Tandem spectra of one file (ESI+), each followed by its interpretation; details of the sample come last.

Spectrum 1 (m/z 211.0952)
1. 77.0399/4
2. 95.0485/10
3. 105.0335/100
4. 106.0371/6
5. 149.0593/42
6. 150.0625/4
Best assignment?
[M+H]+ of C11H14O4, probably 2-(2-Hydroxyethoxy)ethyl benzoate, O=C(OCCOCCO)c1ccccc1. Class: Benzene and substituted derivatives. Estimated probability 0.75. Eluted at 2.1 min.
Peaks: m/z 77.0399 C6H5+ phenyl | m/z 95.0485 C6H7O+ | m/z 105.0335 C7H5O+ benzoyl | m/z 149.0593 C9H9O2+ (piece *CCOC(=O)c1ccccc1)
Candidates for C11H14O4 [M+H]+, with the chance of each: 2-(2-Hydroxyethoxy)ethyl benzoate, O=C(OCCOCCO)c1ccccc1 (0.75) | other (0.25)

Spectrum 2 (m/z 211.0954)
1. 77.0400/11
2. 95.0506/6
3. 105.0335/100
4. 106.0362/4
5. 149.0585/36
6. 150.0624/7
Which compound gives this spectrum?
[M+H]+ of C11H14O4, probably 2-(2-Hydroxyethoxy)ethyl benzoate, O=C(OCCOCCO)c1ccccc1. Class: Benzene and substituted derivatives. Estimated probability 0.75. Eluted at 2.1 min.
Peaks: m/z 77.0400 C6H5+ phenyl | m/z 95.0506 C6H7O+ | m/z 105.0335 C7H5O+ benzoyl | m/z 149.0585 C9H9O2+ (piece *CCOC(=O)c1ccccc1)
Candidates for C11H14O4 [M+H]+, with the chance of each: 2-(2-Hydroxyethoxy)ethyl benzoate, O=C(OCCOCCO)c1ccccc1 (0.75) | other (0.25)

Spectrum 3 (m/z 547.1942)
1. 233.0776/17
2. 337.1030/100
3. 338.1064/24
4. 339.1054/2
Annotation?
Tentative formulas, best first: C26H31N2O11+ (100% of fragment height). Eluted at 2.1 min.

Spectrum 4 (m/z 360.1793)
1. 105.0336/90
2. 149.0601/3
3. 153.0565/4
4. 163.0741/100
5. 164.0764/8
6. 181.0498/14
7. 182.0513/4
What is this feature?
[M+NH4]+ of C20H22O5; best candidate, uncertain: Di(propylene glycol) dibenzoate, CC(COCC(C)OC(=O)c1ccccc1)OC(=O)c1ccccc1. Estimated probability 0.62. Eluted at 2.3 min.
Peaks: m/z 105.0336 C7H5O+ | m/z 163.0741 C10H11O2+ | m/z 181.0498 C9H9O4+
Candidates for C20H22O5 [M+NH4]+, with the chance of each: Di(propylene glycol) dibenzoate, CC(COCC(C)OC(=O)c1ccccc1)OC(=O)c1ccccc1 (0.62) | 2-(2-benzoyloxypropoxy)propyl benzoate, CC(COC(=O)c1ccccc1)OCC(C)OC(=O)c1ccccc1 (0.14) | 2-(1-benzoyloxypropan-2-yloxy)propyl benzoate, CC(COC(=O)c1ccccc1)OC(C)COC(=O)c1ccccc1 (0.06) | 3-(3-benzoyloxypropoxy)propyl benzoate, O=C(OCCCOCCCOC(=O)c1ccccc1)c1ccccc1 (0.04) | other (0.14)

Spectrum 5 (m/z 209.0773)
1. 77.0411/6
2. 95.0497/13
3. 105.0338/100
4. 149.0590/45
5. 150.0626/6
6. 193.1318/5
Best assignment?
C9H14NaO4+; most likely C9H14O4 as [M+Na]+. No structure assigned. Another ion of the same compound would help confirm this. Estimated probability 0.82. Eluted at 2.3 min.
Peaks: m/z 95.0497 C6H7O+ | m/z 105.0338 C7H5O+

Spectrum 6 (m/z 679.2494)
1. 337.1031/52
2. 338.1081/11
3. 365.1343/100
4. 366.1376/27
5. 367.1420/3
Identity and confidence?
Tentative formulas, best first: C29H43O18+ (100% of fragment height). Eluted at 2.4 min.

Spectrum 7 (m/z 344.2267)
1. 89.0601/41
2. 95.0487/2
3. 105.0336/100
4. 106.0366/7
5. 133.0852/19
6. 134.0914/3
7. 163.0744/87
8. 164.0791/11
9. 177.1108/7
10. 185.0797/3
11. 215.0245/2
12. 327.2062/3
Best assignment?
[M+NH4]+ of C14H30O8, probably heptaethylene glycol, OCCOCCOCCOCCOCCOCCOCCO. Estimated probability 0.88. Eluted at 2.6 min.
Peaks: m/z 89.0601 C4H9O2+ (piece *CCOCCO) | m/z 105.0336 C7H5O+ | m/z 133.0852 C6H13O3+ (piece *CCOCCOCCO) | m/z 163.0744 C10H11O2+ | m/z 177.1108 C8H17O4+ (piece *CCOCCOCCOCCO)
Candidates for C14H30O8 [M+NH4]+, with the chance of each: heptaethylene glycol, OCCOCCOCCOCCOCCOCCOCCO (0.88) | other (0.12)

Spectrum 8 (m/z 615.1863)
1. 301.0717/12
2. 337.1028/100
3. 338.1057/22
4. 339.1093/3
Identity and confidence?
Tentative formulas, best first: C34H31O11+ (95% of fragment height). Eluted at 2.7 min.

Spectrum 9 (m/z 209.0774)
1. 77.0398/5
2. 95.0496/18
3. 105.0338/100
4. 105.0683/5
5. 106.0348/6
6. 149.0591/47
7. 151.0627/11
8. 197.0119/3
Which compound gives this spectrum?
C9H14NaO4+; most likely C9H14O4 as [M+Na]+. No structure assigned. Another ion of the same compound would help confirm this. Estimated probability 0.90. Eluted at 2.7 min.
Peaks: m/z 77.0398 C6H5+ | m/z 95.0496 C6H7O+ | m/z 105.0338 C7H5O+

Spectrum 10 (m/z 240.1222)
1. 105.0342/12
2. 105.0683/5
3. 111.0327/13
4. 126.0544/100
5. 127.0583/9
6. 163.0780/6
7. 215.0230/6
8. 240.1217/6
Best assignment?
Best ion formula, uncertain: C12H18NO4+. Estimated probability 0.62. Eluted at 2.7 min.
Peaks: m/z 105.0342 C7H5O+ | m/z 105.0683 C8H9+ | m/z 126.0544 C6H8NO2+ | m/z 240.1217 C12H18NO4+ (precursor)

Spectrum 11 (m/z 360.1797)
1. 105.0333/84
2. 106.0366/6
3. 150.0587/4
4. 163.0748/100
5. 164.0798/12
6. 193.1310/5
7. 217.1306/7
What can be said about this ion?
[M+NH4]+ of C20H22O5; best candidate, uncertain: Di(propylene glycol) dibenzoate, CC(COCC(C)OC(=O)c1ccccc1)OC(=O)c1ccccc1. Class: Benzene and substituted derivatives. Estimated probability 0.63. Eluted at 2.9 min.
Peaks: m/z 105.0333 C7H5O+ | m/z 163.0748 C10H11O2+
Candidates for C20H22O5 [M+NH4]+, with the chance of each: Di(propylene glycol) dibenzoate, CC(COCC(C)OC(=O)c1ccccc1)OC(=O)c1ccccc1 (0.63) | 2-(2-benzoyloxypropoxy)propyl benzoate, CC(COC(=O)c1ccccc1)OCC(C)OC(=O)c1ccccc1 (0.14) | 2-(1-benzoyloxypropan-2-yloxy)propyl benzoate, CC(COC(=O)c1ccccc1)OC(C)COC(=O)c1ccccc1 (0.06) | 3-(3-benzoyloxypropoxy)propyl benzoate, O=C(OCCCOCCCOC(=O)c1ccccc1)c1ccccc1 (0.04) | other (0.13)

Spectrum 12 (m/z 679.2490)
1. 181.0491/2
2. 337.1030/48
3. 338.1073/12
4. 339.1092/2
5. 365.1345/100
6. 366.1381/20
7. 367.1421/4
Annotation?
Tentative formulas, best first: C29H43O18+ (100% of fragment height). Eluted at 2.9 min.

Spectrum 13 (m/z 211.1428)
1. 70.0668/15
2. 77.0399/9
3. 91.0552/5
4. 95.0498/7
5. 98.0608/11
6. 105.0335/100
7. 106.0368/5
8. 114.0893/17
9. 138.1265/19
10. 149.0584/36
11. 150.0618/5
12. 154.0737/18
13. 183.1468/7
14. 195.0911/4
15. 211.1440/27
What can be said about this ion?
Best ion formula, uncertain: C11H19N2O2+. This scan alone may not settle the call. Estimated probability 0.78. Eluted at 2.9 min.
Peaks: m/z 70.0668 C4H8N+ | m/z 77.0399 C6H5+ | m/z 91.0552 C7H7+ | m/z 95.0498 C6H7O+ | m/z 98.0608 C5H8NO+ | m/z 105.0335 C7H5O+ | m/z 138.1265 C9H16N+ loss of C2H3NO2 | m/z 211.1440 C11H19N2O2+ (precursor)

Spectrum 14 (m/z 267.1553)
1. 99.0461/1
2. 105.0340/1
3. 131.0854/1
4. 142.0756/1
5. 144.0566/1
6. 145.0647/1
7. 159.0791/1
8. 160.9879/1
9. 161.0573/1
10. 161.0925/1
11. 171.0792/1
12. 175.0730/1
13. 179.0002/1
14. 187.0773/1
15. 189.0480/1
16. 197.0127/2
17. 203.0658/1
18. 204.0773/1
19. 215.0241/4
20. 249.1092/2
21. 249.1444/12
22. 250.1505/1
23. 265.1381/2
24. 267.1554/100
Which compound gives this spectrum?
C13H24NaO4+; most likely C13H24O4 as [M+Na]+. No structure assigned. Eluted at 3.4 min.

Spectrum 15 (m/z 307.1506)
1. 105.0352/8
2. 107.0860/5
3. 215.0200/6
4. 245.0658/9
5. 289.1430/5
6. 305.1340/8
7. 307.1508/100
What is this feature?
C15H24NaO5+; most likely C15H24O5 as [M+Na]+. No structure assigned. Eluted at 3.5 min.

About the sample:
Species: Homo sapiens
MS platform: maXis
Study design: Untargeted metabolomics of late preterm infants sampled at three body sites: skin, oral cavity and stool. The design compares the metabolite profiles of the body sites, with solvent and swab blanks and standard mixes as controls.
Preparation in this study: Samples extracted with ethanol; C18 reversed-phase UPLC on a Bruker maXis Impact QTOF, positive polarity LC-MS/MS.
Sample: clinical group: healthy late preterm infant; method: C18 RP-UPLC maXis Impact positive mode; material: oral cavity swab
